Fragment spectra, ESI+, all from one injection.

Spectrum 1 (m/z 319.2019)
>30% at m/z 319.2016 [precursor].
10-30% at m/z 84.0808 [C5H10N+] / 148.1116 [C10H14N+].
<10% at m/z 73.0158 / 84.0076 [C3H2NO2+] / 241.8765.
Assignment: Best ion formula, uncertain: C18H27N2O3+. This scan alone may not settle the call. RT = 2.3 min

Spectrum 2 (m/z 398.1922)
>30% at m/z 352.1869 [C17H26N3O5+ loss of CH2O2] / 398.1918 [precursor].
10-30% at m/z 316.1650 [C17H22N3O3+ loss of CH6O4] / 334.1763 [C17H24N3O4+ loss of CH2O2 + H2O].
<10% at m/z 70.0655 [C4H8N+] / 91.9126 / 197.9416 / 244.1430 / 318.1802 [C17H24N3O3+ loss of CH4O4].
Assignment: Best ion formula, uncertain: C18H28N3O7+. RT = 2.3 min

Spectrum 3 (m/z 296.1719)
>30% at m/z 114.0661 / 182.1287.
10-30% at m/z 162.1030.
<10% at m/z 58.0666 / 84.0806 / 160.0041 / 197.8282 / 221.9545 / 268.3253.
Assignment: Low-mass fragments fit 114.0661 C4H8N3O+. Formula candidates: C13H22N5O3+ 0.35. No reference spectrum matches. RT = 2.3 min

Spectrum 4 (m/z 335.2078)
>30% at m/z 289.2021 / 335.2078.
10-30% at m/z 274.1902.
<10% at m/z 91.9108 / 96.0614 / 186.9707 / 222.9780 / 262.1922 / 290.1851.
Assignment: Neutral losses: CH2O2 to 289.2021. Formula candidates: C17H27N4O3+ 0.89. If right, neutral C17H26N4O3, [M+H]+. Under C17H27N4O3+: fragment formulas: 290.1851 C16H24N3O2+, 289.2021 C16H25N4O+, 274.1902 C16H24N3O+. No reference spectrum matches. RT = 2.3 min

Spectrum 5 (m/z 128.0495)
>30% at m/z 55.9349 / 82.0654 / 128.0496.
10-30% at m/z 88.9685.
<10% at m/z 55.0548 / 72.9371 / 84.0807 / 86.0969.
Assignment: Composition C9H6N+; not identified further. Another ion of the same compound would help confirm this. Some main peaks are unassigned, so the spectrum may be mixed. RT = 2.3 min

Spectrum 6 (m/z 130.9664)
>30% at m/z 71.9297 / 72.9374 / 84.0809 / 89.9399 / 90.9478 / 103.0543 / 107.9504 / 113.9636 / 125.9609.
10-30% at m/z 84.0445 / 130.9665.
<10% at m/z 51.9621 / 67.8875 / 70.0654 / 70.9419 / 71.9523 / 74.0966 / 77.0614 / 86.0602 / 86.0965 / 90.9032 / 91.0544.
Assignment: Likely inorganic or metal-containing ion. RT = 2.3 min

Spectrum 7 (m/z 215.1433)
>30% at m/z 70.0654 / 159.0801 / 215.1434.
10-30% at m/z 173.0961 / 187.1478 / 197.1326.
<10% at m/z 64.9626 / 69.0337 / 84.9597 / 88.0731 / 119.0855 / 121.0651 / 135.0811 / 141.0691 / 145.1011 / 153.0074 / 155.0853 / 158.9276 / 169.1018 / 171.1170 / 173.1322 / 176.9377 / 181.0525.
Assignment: Neutral losses: H2O to 197.1326, CO to 187.1478, C3H6 to 173.0961, C4H8 to 159.0801. Low-mass fragments fit 173.1322 C13H17+, 171.1170 C13H15+, 169.1018 C13H13+, 155.0853 C12H11+, 145.1011 C11H13+, 141.0691 C11H9+, 135.0811 C9H11O+, 121.0651 C8H9O+, 119.0855 C9H11+, 69.0337 C4H5O+. Formula: undetermined. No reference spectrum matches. RT = 2.4 min

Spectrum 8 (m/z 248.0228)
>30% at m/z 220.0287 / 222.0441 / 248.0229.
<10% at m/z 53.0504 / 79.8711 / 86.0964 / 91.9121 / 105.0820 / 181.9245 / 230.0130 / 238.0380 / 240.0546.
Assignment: Reads as calcium adduct ion (CaC10H10NO4+). RT = 2.4 min

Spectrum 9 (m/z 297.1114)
>30% at m/z 123.0441 [C7H7O2+] / 297.1118 [precursor].
10-30% at m/z 137.0606 [C8H9O2+] / 187.0761 [C12H11O2+].
<10% at m/z 82.0270 / 85.9558 / 117.0744 / 123.9054 / 149.0597 [C9H9O2+].
Assignment: Likely formula C18H16O4 ([M+H]+, ion C18H17O4+). RT = 2.4 min.
Ranked candidates for C18H16O4 [M+H]+: 5,6,6a,7-tetrahydrobenzo[a]anthracene-3,4,9,10-tetrol, Oc1cc2c(cc1O)CC1CCc3c(ccc(O)c3O)C1=C2 (40%); 5,6,11,12-tetrahydrotetracene-1,4,7,10-tetrol, Oc1ccc(O)c2c1CC1=C(C2)Cc2c(O)ccc(O)c2C1 (5%); not listed (55%)

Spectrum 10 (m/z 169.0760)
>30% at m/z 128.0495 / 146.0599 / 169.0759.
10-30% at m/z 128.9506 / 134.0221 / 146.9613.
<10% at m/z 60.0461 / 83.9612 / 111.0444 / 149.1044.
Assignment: Reads as calcium adduct ion (CaC5H13N4+). RT = 2.4 min

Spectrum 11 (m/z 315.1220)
>30% at m/z 114.0660 / 123.0439 [C7H7O2+] / 297.1113 [C18H17O4+ loss of H2O].
10-30% at m/z 187.0749 [C12H11O2+].
<10% at m/z 60.0568 / 70.0653 / 86.0965 / 96.1186 / 137.0602 [C8H9O2+] / 149.0595 [C9H9O2+] / 161.0601 [C10H9O2+] / 175.0755 [C11H11O2+].
Assignment: Best ion formula, uncertain: C18H19O5+. Another ion of the same compound would help confirm this. RT = 2.4 min

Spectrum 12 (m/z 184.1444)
>30% at m/z 114.1277 [C7H16N+ loss of C2H2N2O] / 124.0757 [C7H10NO+ loss of C2H8N2] / 184.1445 [precursor].
10-30% at m/z 166.0860.
<10% at m/z 60.0849 / 84.9598 / 86.0963 [C5H12N+ loss of C4H6N2O] / 100.1122 [C6H14N+ loss of C3H4N2O] / 102.9983 / 110.0605 [C6H8NO+ loss of C3H10N2] / 129.1292 / 138.0915 [C8H12NO+ loss of CH6N2] / 156.1494 [C8H18N3+ loss of CO].
Assignment: Likely formula C9H17N3O ([M+H]+, ion C9H18N3O+). Class: Carboxylic acids and derivatives. RT = 2.5 min.
Ranked candidates for C9H17N3O [M+H]+: CCCCCC1C(=O)N=C(N)N1C (in silico) (16%); not listed (84%)

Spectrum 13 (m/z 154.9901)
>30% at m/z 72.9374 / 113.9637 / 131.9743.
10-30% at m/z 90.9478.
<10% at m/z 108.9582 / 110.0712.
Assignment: Likely inorganic or metal-containing ion. RT = 2.5 min

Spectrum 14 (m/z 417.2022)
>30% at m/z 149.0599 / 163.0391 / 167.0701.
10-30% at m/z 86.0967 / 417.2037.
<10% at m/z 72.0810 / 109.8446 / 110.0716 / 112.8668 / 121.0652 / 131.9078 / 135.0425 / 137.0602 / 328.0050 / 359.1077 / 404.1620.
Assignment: Low-mass fragments fit 137.0602 C8H9O2+, 86.0967 C5H12N+, 72.0810 C4H10N+. Formula candidates: C22H29N2O6+ 0.43. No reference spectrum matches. RT = 2.5 min

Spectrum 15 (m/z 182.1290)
>30% at m/z 154.1227 / 182.1294 [precursor].
10-30% at m/z 136.0758 [C8H10NO+ loss of CH6N2] / 153.0896 [C7H11N3O+•].
<10% at m/z 98.0605 [C5H8NO+ loss of C4H8N2] / 112.1127 [C7H14N+ loss of C2H2N2O] / 126.0664 [C5H8N3O+ loss of C4H8] / 139.0742 [C6H9N3O+•].
Assignment: Likely formula C9H15N3O ([M+H]+, ion C9H16N3O+). This scan alone may not settle the call. RT = 2.5 min

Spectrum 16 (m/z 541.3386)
>30% at m/z 112.1122 [C7H14N+] / 191.0702 [C11H11O3+] / 541.3422 [precursor].
10-30% at m/z 129.1387 [C7H17N2+].
<10% at m/z 70.0656 [C4H8N+] / 84.0812 [C5H10N+] / 86.0966 [C5H12N+] / 114.9568 / 151.0751 [C9H11O2+] / 248.1292 [C14H18NO3+] / 383.7138 / 432.9958 / 510.5568.
Assignment: Likely formula C30H44N4O5 ([M+H]+, ion C30H45N4O5+). This scan alone may not settle the call. RT = 2.6 min

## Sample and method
Source: Mus musculus
Instrument: Q Exactive
Material: feces
Social defeat: SD
Method: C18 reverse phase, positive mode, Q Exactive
Time: day 62
Treatment: vehicle (borate-buffered saline)
Latitude and longitude as deposited: 40.10 N, 107.25 W
Strain: C57BL/6N
Setting: chronic disruption of rhythms
Title: ONR Primary - Stool
